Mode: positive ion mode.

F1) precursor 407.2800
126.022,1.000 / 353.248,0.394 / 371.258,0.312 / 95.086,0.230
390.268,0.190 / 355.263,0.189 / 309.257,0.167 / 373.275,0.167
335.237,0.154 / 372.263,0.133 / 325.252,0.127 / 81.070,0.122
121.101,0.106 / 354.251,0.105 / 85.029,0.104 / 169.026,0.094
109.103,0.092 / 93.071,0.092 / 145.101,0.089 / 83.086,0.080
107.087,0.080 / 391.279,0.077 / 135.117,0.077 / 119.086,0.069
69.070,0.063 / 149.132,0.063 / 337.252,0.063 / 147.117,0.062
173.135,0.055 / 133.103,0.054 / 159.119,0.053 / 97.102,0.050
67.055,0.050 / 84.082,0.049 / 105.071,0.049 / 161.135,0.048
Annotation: C24H39O5+; most likely C24H38O5 as [M+H]+. No structure assigned. It comes off at 5.0 min.

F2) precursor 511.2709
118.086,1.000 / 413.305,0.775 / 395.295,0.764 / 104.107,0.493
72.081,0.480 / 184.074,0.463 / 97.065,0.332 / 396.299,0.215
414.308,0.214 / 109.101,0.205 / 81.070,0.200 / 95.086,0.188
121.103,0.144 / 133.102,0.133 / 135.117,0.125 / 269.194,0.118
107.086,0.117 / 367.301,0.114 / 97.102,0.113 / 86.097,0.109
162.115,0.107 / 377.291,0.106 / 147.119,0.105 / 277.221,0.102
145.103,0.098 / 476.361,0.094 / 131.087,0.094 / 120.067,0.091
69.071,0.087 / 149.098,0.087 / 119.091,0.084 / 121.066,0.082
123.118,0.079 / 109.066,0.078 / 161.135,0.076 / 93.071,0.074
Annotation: Small ions: 135.117 C10H15+, 133.102 C10H13+, 118.086 C5H12NO2+, 109.101 C8H13+, 107.086 C8H11+, 104.107 C5H14NO+, 97.102 C7H13+, 95.086 C7H11+, 93.071 C7H9+, 86.097 C5H12N+, 81.070 C6H9+, 72.081 C4H10N+, 69.071 C5H9+. Often a marker: 104.107 (choline); isomers are possible. No formula scored well. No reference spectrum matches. It comes off at 5.0 min.

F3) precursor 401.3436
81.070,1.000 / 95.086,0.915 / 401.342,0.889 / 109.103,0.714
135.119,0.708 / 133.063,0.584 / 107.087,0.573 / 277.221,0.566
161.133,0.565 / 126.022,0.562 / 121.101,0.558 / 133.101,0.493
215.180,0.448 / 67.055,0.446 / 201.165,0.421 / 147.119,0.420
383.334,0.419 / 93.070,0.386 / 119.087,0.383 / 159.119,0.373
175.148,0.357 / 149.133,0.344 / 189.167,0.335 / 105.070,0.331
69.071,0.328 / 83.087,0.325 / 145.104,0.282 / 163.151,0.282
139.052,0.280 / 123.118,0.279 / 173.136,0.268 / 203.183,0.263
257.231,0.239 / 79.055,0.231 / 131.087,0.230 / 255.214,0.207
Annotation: Tentative composition C27H45O2+. It comes off at 5.0 min.

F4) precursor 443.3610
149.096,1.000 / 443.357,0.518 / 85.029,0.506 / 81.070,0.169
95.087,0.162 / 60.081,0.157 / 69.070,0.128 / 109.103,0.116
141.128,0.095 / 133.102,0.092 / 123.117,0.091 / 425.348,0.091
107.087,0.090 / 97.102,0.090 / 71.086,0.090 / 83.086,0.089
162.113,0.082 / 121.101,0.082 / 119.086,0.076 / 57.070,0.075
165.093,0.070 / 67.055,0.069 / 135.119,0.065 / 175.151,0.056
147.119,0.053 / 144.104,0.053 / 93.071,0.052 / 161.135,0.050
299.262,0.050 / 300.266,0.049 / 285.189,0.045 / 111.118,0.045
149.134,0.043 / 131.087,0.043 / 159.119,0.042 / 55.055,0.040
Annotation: Tentative formulas, best first: C28H47N2O2+, score 0.51; C23H47N4O4+, score 0.09. Top candidate: [M+H]+ of C28H46N2O2. Under C28H47N2O2+: fragment formulas: 149.096 C10H13O+, 141.128 C9H17O+, 133.102 C10H13+, 123.117 C9H15+, 121.101 C9H13+, 119.086 C9H11+, 97.102 C7H13+, 95.087 C7H11+, 93.071 C7H9+, 85.029 C4H5O2+, 83.086 C6H11+, 81.070 C6H9+, 71.086 C5H11+, 69.070 C5H9+, 67.055 C5H7+, 60.081 C3H10N+, 57.070 C4H9+, 55.055 C4H7+. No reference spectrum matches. It comes off at 5.0 min.

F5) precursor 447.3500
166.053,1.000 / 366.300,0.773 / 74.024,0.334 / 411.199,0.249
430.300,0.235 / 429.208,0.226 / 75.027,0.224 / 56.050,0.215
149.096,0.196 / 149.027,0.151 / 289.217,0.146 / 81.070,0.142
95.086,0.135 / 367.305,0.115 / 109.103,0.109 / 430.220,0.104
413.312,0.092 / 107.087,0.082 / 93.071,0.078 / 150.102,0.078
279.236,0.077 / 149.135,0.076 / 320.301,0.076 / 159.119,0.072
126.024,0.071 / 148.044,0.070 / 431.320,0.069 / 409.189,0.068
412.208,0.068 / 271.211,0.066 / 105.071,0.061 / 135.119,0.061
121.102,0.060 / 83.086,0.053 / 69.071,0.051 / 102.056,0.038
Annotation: Tentative composition C28H47O4+. This scan alone may not settle the call. Some main peaks are unassigned, so the spectrum may be mixed. It comes off at 5.0 min.

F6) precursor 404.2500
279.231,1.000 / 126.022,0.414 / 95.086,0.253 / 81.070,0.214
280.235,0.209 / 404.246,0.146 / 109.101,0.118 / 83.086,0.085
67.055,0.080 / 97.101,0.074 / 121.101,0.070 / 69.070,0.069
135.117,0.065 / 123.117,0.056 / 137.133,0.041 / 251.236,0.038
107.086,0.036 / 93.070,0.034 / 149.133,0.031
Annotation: Small ions: 135.117 C10H15+, 123.117 C9H15+, 121.101 C9H13+, 109.101 C8H13+, 97.101 C7H13+, 95.086 C7H11+, 83.086 C6H11+, 81.070 C6H9+, 69.070 C5H9+, 67.055 C5H7+. No formula scored well. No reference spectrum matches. It comes off at 5.0 min.

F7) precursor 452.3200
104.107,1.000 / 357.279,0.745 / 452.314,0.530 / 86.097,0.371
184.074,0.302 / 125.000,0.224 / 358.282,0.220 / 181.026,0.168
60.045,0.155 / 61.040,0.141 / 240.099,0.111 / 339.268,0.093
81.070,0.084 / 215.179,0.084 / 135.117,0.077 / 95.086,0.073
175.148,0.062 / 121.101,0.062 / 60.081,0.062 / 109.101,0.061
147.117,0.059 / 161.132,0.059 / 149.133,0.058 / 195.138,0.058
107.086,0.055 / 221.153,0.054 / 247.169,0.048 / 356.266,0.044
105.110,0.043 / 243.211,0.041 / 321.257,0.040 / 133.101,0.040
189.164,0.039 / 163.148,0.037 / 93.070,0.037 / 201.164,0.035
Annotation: Small ions: 161.132 C12H17+, 149.133 C11H17+, 147.117 C11H15+, 135.117 C10H15+, 121.101 C9H13+, 109.101 C8H13+, 107.086 C8H11+, 104.107 C5H14NO+, 95.086 C7H11+, 86.097 C5H12N+, 81.070 C6H9+, 60.081 C3H10N+, 60.045 C2H6NO+. Often a marker: 104.107 (choline); isomers are possible. No formula scored well. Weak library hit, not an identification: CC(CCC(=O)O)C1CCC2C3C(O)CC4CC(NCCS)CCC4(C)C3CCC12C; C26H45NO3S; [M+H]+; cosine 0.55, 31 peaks. It comes off at 5.0 min.

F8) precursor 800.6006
355.263,1.000 (C24H35O2+) / 373.274,0.669 (C24H37O3+) / 408.311,0.628 (C24H42NO4+) / 357.278,0.545 (C24H37O2+)
356.266,0.328 / 337.252,0.282 (C24H33O+) / 409.315,0.203 / 374.277,0.200
338.255,0.118 / 339.267,0.068 (C24H35O+) / 391.285,0.064 (C24H39O4+) / 358.281,0.063
319.242,0.054 (C24H31+) / 375.288,0.053 (C24H39O3+) / 410.331,0.046 / 135.119,0.043
213.167,0.042 / 147.119,0.039 / 103.040,0.036 / 81.071,0.035
161.134,0.034 / 247.173,0.034 / 95.086,0.033 / 87.045,0.032
221.157,0.032 / 215.183,0.031 / 149.134,0.031 / 107.087,0.031
355.201,0.031 / 109.102,0.030
Annotation: Tentative composition C48H82NO8+. This ion alone may not settle the call. (p = 0.77). It comes off at 5.1 min.

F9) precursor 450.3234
355.263,1.000 (C24H35O2+ loss of C2H9NO3) / 60.045,0.697 / 357.279,0.478 (C24H37O2+ loss of C2H7NO3) / 337.253,0.434 (C24H33O+)
104.107,0.426 / 397.311,0.318 / 356.266,0.312 / 373.274,0.301 (C24H37O3+ loss of C2H7NO2)
81.070,0.267 (C6H9+) / 95.087,0.261 (C7H11+) / 61.040,0.260 / 121.103,0.243
147.117,0.223 (C11H15+) / 109.101,0.216 (C8H13+) / 86.097,0.197 / 311.258,0.190 (C19H35O3+)
107.086,0.179 (C8H11+) / 135.117,0.173 (C10H15+) / 389.222,0.172 / 213.164,0.165 (C16H21+)
69.070,0.163 (C5H9+) / 133.102,0.161 (C10H13+) / 184.073,0.153 (C9H12O4+•) / 159.117,0.152 (C12H15+)
93.070,0.151 (C7H9+) / 169.029,0.149 / 161.133,0.148 (C12H17+) / 126.024,0.146
145.101,0.145 (C11H13+) / 395.180,0.143 / 123.117,0.132 (C9H15+) / 119.087,0.130
399.334,0.128 / 83.086,0.127 (C6H11+) / 179.051,0.120 / 97.102,0.116 (C7H13+)
Annotation: Tentative composition C26H44NO5+. (p = 0.90). It comes off at 5.1 min.

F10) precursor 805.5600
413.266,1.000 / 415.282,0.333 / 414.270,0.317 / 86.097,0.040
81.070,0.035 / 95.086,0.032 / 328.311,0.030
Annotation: Tentatively CC(CCC(=O)O)C1CCC2C3C(O)CC4CC(OC(=O)CCC(C)C5CCC6C7C(O)CC8CC(O)CCC8(C)C7CC(O)C56C)CCC4(C)C3CCC12C or a related isomer (C48H78O8, [M+Na]+). This ion alone may not settle the call. (p = 0.51). It comes off at 5.1 min.

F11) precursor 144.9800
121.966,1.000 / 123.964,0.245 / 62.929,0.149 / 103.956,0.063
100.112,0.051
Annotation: Likely inorganic or metal-containing ion. (p = 0.80). It comes off at 5.1 min.

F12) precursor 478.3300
104.107,1.000 (C5H14NO+) / 86.097,0.334 (C5H12N+) / 478.330,0.329 (C24H49NO6P+ (precursor)) / 184.074,0.282 (C5H15NO4P+)
125.000,0.189 (C2H6O4P+) / 181.026,0.116 (C5H10O5P+) / 240.099,0.084 (C8H19NO5P+) / 60.081,0.059 (C3H10N+)
105.110,0.038 / 337.274,0.037
Annotation: A weak lead: LPC O-16:2, C24H48NO6P, [M+H]+. (p = 0.51). It comes off at 5.1 min.

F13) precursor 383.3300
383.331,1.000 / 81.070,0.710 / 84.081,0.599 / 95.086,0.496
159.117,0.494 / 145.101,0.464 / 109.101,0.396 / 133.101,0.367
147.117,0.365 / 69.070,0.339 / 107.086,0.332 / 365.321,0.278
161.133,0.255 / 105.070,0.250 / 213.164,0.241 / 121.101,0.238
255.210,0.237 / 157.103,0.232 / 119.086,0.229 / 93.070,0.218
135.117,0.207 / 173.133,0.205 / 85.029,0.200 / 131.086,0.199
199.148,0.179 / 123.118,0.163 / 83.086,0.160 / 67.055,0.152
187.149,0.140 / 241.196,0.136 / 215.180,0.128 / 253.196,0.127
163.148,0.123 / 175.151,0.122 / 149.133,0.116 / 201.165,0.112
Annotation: Losses from the precursor: H2O to 365.321. Small ions: 173.133 C13H17+, 163.148 C12H19+, 161.133 C12H17+, 159.117 C12H15+, 149.133 C11H17+, 147.117 C11H15+, 145.101 C11H13+, 135.117 C10H15+, 133.101 C10H13+, 131.086 C10H11+, 121.101 C9H13+, 119.086 C9H11+, 109.101 C8H13+, 107.086 C8H11+, 105.070 C8H9+, 95.086 C7H11+, 93.070 C7H9+, 85.029 C4H5O2+, 84.081 C5H10N+, 83.086 C6H11+, 81.070 C6H9+, 69.070 C5H9+, 67.055 C5H7+. Often a marker: 84.081 (lysine or pipecolate immonium); isomers are possible. No formula scored well. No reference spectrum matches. It comes off at 5.1 min.

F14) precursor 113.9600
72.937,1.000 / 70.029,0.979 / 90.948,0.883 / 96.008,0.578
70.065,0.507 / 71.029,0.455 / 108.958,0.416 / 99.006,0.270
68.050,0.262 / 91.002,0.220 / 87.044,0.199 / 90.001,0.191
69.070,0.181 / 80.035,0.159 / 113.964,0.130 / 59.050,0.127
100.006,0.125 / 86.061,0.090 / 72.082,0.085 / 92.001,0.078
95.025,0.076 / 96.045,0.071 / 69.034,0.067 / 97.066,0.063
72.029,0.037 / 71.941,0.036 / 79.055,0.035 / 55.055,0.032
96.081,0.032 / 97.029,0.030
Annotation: No formula scored well. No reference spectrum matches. It comes off at 5.1 min.

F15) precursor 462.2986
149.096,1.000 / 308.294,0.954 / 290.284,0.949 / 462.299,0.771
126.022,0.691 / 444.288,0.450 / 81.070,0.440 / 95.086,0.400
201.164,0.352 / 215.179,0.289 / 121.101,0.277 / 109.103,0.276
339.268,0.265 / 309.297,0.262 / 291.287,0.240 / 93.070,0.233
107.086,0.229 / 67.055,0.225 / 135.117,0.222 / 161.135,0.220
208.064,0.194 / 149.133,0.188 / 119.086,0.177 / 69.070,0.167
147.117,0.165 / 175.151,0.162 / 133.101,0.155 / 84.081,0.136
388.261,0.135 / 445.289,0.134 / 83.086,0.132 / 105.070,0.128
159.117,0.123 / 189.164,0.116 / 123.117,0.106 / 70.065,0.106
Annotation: Losses from the precursor: H2O to 444.288. Small ions: 159.117 C12H15+, 149.133 C11H17+, 147.117 C11H15+, 135.117 C10H15+, 133.101 C10H13+, 123.117 C9H15+, 121.101 C9H13+, 119.086 C9H11+, 107.086 C8H11+, 105.070 C8H9+, 95.086 C7H11+, 93.070 C7H9+, 84.081 C5H10N+, 83.086 C6H11+, 81.070 C6H9+, 70.065 C4H8N+, 69.070 C5H9+, 67.055 C5H7+. No formula scored well. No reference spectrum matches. It comes off at 5.2 min.

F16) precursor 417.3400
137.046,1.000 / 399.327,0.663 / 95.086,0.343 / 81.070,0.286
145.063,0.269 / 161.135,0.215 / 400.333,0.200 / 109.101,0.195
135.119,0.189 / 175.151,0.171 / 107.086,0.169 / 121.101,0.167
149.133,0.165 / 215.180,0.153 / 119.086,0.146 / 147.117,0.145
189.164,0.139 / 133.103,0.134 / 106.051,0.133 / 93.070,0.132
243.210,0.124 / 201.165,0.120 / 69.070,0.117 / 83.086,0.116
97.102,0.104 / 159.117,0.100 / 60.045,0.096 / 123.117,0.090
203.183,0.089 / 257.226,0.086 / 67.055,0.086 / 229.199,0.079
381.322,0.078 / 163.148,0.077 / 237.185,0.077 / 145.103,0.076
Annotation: Small ions: 163.148 C12H19+, 159.117 C12H15+, 149.133 C11H17+, 147.117 C11H15+, 123.117 C9H15+, 121.101 C9H13+, 119.086 C9H11+, 109.101 C8H13+, 107.086 C8H11+, 97.102 C7H13+, 95.086 C7H11+, 93.070 C7H9+, 83.086 C6H11+, 81.070 C6H9+, 69.070 C5H9+, 67.055 C5H7+, 60.045 C2H6NO+. No formula scored well. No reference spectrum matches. It comes off at 5.2 min.

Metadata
Organism: Mus musculus
Instrument: Q Exactive
Study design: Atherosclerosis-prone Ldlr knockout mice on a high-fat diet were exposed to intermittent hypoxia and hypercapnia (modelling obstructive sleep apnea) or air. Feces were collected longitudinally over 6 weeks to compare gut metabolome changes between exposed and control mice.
Sample metadata: material: feces; medium: high-fat diet; genotype: Ldlr knockout; method: RPLC positive mode Q Exactive; treatment: air (control); health: healthy; time: age 10.5 weeks
Project: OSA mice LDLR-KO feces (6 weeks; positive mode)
